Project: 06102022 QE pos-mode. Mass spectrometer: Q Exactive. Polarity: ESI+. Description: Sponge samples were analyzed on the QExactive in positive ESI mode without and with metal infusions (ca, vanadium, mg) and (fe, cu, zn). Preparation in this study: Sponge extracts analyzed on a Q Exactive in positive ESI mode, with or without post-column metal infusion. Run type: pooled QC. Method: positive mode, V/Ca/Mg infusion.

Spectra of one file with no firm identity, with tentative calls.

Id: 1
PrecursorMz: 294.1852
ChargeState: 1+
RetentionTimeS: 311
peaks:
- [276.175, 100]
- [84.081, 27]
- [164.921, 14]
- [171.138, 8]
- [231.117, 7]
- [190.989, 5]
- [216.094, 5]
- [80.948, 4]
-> Best ion formula, uncertain: C20H24NO+. This spectrum alone may not be enough to confirm it.
Peak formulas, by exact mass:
84.081: C5H10N+
231.117: C18H15+ loss of C2H9NO
276.175: C20H22N+ loss of H2O

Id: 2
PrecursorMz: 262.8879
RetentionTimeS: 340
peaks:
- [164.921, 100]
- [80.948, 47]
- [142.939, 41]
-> Likely inorganic or metal-containing ion.

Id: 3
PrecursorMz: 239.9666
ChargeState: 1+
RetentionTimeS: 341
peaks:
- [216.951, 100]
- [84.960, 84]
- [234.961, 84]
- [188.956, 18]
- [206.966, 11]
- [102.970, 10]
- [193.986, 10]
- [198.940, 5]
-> Likely inorganic or metal-containing ion.

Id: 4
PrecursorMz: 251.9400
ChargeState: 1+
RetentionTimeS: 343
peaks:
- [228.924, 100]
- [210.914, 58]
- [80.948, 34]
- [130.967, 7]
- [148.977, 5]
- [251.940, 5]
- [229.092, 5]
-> Likely inorganic or metal-containing ion.

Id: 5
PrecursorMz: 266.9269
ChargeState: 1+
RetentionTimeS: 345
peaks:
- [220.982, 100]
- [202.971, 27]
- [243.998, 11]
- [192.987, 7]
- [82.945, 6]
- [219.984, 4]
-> Likely inorganic or metal-containing ion.

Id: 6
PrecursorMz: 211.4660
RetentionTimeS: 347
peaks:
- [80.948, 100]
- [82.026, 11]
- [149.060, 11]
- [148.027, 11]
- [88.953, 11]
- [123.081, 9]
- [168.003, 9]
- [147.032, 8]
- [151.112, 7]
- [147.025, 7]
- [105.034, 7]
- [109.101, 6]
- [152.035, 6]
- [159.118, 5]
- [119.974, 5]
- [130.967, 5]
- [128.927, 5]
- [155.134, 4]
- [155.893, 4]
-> No formula scored well. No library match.

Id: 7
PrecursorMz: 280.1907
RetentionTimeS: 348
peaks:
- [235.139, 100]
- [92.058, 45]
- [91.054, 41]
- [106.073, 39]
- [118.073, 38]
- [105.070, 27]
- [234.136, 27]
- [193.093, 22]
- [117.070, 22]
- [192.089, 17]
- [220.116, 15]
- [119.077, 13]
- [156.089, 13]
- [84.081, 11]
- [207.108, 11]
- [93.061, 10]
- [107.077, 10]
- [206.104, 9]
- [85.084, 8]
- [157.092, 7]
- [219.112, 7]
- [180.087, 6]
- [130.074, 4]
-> Small ions: 117.070 C9H9+, 105.070 C8H9+, 91.054 C7H7+, 84.081 C5H10N+. No formula scored well. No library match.

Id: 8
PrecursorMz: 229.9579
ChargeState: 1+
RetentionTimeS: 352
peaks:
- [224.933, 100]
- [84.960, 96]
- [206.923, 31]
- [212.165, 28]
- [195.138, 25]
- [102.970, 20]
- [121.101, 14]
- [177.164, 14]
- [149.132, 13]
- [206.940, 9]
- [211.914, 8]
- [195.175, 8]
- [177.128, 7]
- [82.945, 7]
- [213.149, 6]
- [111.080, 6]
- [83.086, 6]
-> Likely inorganic or metal-containing ion.
